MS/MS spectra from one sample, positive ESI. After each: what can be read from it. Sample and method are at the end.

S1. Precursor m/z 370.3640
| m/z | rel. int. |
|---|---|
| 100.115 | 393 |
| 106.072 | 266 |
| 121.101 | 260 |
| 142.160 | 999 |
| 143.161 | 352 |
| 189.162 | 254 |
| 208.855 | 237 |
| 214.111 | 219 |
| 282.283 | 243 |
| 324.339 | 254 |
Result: Ion formula probably C23H48NO2+. A better scan would help confirm this. Some main peaks are unassigned, so the spectrum may be mixed. It comes off at 368 s.

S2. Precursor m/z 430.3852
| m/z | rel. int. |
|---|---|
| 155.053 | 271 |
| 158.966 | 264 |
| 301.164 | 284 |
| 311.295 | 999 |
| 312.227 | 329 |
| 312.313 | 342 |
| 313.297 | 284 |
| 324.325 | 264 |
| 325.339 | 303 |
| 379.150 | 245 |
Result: Ion formula probably C25H52NO4+. A better scan would help confirm this. Some main peaks are unassigned, so the spectrum may be mixed. It comes off at 378 s.

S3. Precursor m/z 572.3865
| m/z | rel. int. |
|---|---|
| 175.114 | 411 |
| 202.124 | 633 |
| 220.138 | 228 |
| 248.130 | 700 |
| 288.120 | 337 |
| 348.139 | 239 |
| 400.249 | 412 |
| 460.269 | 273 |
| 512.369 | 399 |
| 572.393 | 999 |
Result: Neutral losses: C2H4O2 to 512.369. Formula: undetermined. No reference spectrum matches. It comes off at 490 s.

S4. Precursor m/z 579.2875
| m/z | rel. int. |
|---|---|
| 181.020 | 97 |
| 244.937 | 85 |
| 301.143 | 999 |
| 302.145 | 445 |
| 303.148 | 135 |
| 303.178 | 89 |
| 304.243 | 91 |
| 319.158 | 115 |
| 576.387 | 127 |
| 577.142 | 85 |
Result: Ion formula probably C32H44NaO8+. A better scan would help confirm this. It comes off at 378 s.
Ranked candidates for C16H22O4 [2M+Na]+: Dibutyl phthalate, CCCCOC(=O)c1ccccc1C(=O)OCCCC: 0.30 | Diisobutyl phthalate, CC(C)COC(=O)c1ccccc1C(=O)OCC(C)C: 0.12 | something else: 0.58
Assigned peaks: 319.158 = C18H23O5+

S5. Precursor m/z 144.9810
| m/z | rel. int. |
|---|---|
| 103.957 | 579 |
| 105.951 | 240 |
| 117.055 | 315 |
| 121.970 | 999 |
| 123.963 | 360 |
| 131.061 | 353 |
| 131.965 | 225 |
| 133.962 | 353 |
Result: Reads as inorganic or metal-containing ion. It comes off at 478 s.

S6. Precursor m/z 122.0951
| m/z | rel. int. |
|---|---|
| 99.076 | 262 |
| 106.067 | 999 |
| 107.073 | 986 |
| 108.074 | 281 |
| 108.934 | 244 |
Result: Ion formula probably C8H12N+. Some main peaks are unassigned, so the spectrum may be mixed. It comes off at 482 s.

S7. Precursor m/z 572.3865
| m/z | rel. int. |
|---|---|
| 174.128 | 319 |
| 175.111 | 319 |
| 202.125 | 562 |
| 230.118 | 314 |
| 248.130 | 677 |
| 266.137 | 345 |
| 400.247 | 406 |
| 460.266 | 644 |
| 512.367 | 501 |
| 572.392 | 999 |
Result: Neutral losses: C2H4O2 to 512.367. Formula: undetermined. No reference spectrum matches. It comes off at 487 s.

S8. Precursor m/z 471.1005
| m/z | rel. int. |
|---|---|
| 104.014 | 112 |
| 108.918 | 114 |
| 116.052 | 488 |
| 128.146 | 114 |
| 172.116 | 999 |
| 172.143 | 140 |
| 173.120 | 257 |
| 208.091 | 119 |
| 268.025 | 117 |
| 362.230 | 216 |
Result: Neutral losses: C8H13NO5 to 268.025. Formula: undetermined. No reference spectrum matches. It comes off at 483 s.

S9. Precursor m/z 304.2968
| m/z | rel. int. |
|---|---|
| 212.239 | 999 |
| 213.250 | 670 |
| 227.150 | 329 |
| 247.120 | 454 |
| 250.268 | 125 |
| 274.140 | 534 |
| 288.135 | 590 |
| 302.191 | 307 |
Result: Ion formula probably C21H38N+. A better scan would help confirm this. Some main peaks are unassigned, so the spectrum may be mixed. It comes off at 484 s.

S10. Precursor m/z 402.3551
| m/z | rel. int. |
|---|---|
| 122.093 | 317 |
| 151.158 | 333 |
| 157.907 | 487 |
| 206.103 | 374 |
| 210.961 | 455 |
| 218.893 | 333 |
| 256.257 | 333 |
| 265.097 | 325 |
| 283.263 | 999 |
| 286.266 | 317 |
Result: Ion formula probably C23H48NO4+. A better scan would help confirm this. Some main peaks are unassigned, so the spectrum may be mixed. It comes off at 354 s.

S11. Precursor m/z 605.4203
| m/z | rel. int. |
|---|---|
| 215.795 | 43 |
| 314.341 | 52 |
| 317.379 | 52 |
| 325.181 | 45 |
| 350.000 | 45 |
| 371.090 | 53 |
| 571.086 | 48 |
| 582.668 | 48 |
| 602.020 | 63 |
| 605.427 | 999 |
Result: Ion formula probably C30H62NaO10+. Another ion of the same compound would help confirm this. It comes off at 381 s.

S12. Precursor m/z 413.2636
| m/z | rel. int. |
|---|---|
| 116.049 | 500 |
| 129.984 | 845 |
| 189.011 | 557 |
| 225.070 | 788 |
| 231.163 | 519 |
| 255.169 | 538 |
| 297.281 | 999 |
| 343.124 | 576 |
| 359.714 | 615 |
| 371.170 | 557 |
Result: Ion formula probably C24H38NaO4+. A better scan would help confirm this. Some main peaks are unassigned, so the spectrum may be mixed. It comes off at 478 s.

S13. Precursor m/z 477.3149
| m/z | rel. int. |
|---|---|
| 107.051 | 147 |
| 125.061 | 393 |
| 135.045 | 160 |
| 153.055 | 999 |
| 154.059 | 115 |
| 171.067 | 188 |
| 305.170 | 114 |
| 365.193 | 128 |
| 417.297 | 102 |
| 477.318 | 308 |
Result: Ion C26H46NaO6+, likely [M+Na]+ of C26H46O6; structure open. It comes off at 481 s.
Ranked candidates for C26H46O6 [M+Na]+: CCCCC(CC)COC(=O)C1CCC(OC(C)=O)CC1C(=O)OCC(CC)CCCC (in silico): 0.06 | CCCCC(CC)COC(=O)C1CC(OC(C)=O)CC(C(=O)OCC(CC)CCCC)C1 (in silico): 0.04 | something else: 0.90
Assigned peaks: 477.318 = precursor | 417.297 = C24H42NaO4+ | 365.193 = C18H30NaO6+ | 305.170 = C16H26NaO4+ | 171.067 = C8H11O4+ | 153.055 = C8H9O3+ | 135.045 = C8H7O2+ | 125.061 = C7H9O2+ | 107.051 = C7H7O+

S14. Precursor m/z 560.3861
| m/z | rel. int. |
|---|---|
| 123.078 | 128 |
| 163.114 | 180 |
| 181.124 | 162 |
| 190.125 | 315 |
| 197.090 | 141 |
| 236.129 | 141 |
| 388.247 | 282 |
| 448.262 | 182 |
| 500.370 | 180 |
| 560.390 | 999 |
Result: Ion formula probably C31H55NNaO6+. A better scan would help confirm this. It comes off at 481 s.
Assigned peaks: 560.390 = precursor | 500.370 = C29H51NNaO4+ | 388.247 = C21H35NNaO4+ | 190.125 = C12H16NO+ | 181.124 = C11H17O2+ | 163.114 = C11H15O+ | 123.078 = C6H12NaO+

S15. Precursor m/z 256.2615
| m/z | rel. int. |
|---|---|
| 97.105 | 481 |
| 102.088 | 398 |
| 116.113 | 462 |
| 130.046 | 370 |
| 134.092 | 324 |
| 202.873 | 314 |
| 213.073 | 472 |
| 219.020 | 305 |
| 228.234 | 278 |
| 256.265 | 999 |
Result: Ion formula probably C16H34NO+. A better scan would help confirm this. Some main peaks are unassigned, so the spectrum may be mixed. It comes off at 419 s.

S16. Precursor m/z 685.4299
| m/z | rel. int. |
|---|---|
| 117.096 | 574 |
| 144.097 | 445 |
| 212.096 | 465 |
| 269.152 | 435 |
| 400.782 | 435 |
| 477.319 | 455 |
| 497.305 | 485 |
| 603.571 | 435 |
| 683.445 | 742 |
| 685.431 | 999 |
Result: Ion formula probably C42H63NaO4P+. Another ion of the same compound would help confirm this. It comes off at 496 s.

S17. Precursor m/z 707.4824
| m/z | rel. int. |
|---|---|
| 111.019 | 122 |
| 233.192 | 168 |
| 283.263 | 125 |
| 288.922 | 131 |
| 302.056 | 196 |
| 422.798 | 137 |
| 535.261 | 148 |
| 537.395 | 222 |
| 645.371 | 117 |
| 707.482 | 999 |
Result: Candidate ion formulas, none certain: C37H72O10P+ (score 0.14, explains 43%). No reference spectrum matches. It comes off at 402 s.

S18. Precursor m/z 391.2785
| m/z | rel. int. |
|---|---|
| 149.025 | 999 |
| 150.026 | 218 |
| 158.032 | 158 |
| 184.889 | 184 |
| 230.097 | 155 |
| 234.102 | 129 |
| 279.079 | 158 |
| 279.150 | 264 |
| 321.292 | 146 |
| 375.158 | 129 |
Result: Composition C24H39O4+; not identified further. A better scan would help confirm this. Some main peaks are unassigned, so the spectrum may be mixed. It comes off at 488 s.

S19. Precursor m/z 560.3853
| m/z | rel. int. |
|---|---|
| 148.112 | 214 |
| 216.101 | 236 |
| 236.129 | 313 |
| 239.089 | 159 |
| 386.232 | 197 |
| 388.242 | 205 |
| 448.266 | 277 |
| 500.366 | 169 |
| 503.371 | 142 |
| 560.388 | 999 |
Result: Ion formula probably C31H55NNaO6+. A better scan would help confirm this. It comes off at 483 s.
Assigned peaks: 560.388 = precursor | 448.266 = C23H39NNaO6+ | 386.232 = C21H33NNaO4+ | 236.129 = C13H18NO3+

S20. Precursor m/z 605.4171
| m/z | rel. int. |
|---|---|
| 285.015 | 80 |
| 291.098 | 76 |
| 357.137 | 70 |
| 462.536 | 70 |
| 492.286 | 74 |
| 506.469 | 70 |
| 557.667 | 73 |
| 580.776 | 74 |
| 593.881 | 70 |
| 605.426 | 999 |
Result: Ion formula probably C30H62NaO10+. Another ion of the same compound would help confirm this. It comes off at 388 s.

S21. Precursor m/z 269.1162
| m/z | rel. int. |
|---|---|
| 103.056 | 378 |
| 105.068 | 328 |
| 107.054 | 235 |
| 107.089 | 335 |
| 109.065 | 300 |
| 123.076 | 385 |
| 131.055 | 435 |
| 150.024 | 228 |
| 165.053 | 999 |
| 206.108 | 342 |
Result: Ion C17H17O3+, likely [M+H]+ of C17H16O3; structure open. Some main peaks are unassigned, so the spectrum may be mixed. It comes off at 346 s.

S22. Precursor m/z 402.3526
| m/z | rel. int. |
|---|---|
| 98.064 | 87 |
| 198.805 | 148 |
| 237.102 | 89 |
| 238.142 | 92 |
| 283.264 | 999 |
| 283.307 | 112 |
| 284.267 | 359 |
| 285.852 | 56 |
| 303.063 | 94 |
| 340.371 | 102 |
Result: Ion formula probably C23H48NO4+. A better scan would help confirm this. It comes off at 352 s.
Assigned peaks: 283.264 = C18H35O2+

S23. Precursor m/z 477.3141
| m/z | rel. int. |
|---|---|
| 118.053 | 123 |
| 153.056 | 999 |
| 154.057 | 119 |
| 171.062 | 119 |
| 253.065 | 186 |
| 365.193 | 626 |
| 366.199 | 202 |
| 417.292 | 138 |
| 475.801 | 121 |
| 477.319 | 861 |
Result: Ion C26H46NaO6+, likely [M+Na]+ of C26H46O6; structure open. A better scan would help confirm this. It comes off at 478 s.
Assigned peaks: 477.319 = precursor | 365.193 = C18H30NaO6+ | 171.062 = C6H12NaO4+ | 153.056 = C8H9O3+

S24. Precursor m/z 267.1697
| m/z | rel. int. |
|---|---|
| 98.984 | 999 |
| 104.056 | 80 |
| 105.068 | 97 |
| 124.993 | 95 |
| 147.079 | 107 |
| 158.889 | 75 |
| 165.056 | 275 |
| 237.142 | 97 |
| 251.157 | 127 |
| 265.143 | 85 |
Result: Composition C12H28O4P+; not identified further. Class: Organic phosphoric acids and derivatives. A better scan would help confirm this. It comes off at 351 s.
Ranked candidates for C12H27O4P [M+H]+: Tributyl phosphate, CCCCOP(=O)(OCCCC)OCCCC: 0.31 | Triisobutyl phosphate, CC(C)COP(=O)(OCC(C)C)OCC(C)C: 0.04 | something else: 0.65
Assigned peaks: 98.984 = H4O4P+

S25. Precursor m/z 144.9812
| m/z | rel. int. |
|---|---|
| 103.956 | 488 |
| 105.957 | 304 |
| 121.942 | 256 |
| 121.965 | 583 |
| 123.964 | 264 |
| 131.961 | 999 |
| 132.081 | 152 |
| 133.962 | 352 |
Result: Reads as inorganic or metal-containing ion. It comes off at 497 s.

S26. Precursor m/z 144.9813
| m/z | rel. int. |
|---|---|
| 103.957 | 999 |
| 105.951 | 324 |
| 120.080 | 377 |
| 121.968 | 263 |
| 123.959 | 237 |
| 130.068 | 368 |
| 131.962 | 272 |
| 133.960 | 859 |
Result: Reads as inorganic or metal-containing ion. It comes off at 477 s.

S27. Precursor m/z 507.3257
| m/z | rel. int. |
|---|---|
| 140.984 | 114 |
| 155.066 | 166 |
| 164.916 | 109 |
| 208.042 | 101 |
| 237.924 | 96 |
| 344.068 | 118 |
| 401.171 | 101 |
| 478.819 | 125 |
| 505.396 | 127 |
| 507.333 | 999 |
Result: Ion formula probably C29H47O7+. A better scan would help confirm this. It comes off at 382 s.

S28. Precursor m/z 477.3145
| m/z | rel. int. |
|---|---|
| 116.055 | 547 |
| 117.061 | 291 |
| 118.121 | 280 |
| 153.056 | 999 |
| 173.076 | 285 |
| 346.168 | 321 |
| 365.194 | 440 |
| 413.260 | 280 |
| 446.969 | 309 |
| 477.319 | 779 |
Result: Ion formula probably C26H46NaO6+. A better scan would help confirm this. Some main peaks are unassigned, so the spectrum may be mixed. It comes off at 477 s.

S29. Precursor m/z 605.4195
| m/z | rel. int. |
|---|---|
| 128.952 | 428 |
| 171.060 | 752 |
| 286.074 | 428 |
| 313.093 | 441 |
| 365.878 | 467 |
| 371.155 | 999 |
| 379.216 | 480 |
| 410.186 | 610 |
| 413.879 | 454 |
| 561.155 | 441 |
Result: Ion formula probably C30H62NaO10+. Another ion of the same compound would help confirm this. Some main peaks are unassigned, so the spectrum may be mixed. It comes off at 390 s.

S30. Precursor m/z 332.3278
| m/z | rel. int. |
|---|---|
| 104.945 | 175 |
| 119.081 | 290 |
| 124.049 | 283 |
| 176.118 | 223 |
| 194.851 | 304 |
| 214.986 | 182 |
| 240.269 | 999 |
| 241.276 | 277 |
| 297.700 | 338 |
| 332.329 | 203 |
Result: Tentatively Benzyl-dimethyl-tetradecylammonium, CCCCCCCCCCCCCC[N+](C)(C)Cc1ccccc1 or a related isomer (C23H42N, [M]+). Some main peaks are unassigned, so the spectrum may be mixed. It comes off at 359 s.

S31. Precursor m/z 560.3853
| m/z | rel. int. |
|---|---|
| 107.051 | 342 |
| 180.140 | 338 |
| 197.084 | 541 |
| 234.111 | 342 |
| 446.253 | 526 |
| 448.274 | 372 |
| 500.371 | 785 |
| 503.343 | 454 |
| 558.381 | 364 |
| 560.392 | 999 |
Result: Ion formula probably C31H55NNaO6+. A better scan would help confirm this. It comes off at 479 s.
Assigned peaks: 560.392 = precursor | 500.371 = C29H51NNaO4+ | 446.253 = C23H37NNaO6+ | 180.140 = C11H18NO+ | 107.051 = C7H7O+

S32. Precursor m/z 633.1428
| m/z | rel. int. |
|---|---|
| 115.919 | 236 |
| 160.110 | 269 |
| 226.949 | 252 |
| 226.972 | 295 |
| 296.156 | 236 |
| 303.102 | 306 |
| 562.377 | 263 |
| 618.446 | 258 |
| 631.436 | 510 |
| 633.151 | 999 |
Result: Ion formula probably C27H30NaO16+. A better scan would help confirm this. Some main peaks are unassigned, so the spectrum may be mixed. It comes off at 471 s.

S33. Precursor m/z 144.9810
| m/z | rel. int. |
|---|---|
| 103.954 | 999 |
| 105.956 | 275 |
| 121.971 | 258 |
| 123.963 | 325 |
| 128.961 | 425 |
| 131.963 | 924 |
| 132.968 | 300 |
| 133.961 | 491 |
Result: Reads as inorganic or metal-containing ion. It comes off at 495 s.

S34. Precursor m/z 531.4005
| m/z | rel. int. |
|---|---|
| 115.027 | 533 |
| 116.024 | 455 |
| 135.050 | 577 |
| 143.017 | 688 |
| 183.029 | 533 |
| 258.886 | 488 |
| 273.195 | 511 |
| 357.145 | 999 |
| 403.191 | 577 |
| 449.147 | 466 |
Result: Ion formula probably C33H55O5+. A better scan would help confirm this. Some main peaks are unassigned, so the spectrum may be mixed. It comes off at 418 s.

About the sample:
Mass spectrometer: maXis
Study design: Spectral library of NIH Natural Product Library compounds, each acquired as a single pure compound at 10 µM in methanol by LC-MS/MS. There is no biological comparison; the runs serve as reference spectra.
Preparation in this study: Compounds diluted from 10 mM DMSO stock to 10 µM in methanol; Kinetex C18 column, 7 min water-acetonitrile gradient with 0.1% formic acid; maXis qTOF, positive ESI, data-dependent MS/MS.
Run details: run type: standard; material: natural product library compound MLS000863647; method: Bruker maXis qTOF, positive ESI, C18 reversed phase LC-MS/MS
Project: NIH Natural Products Library
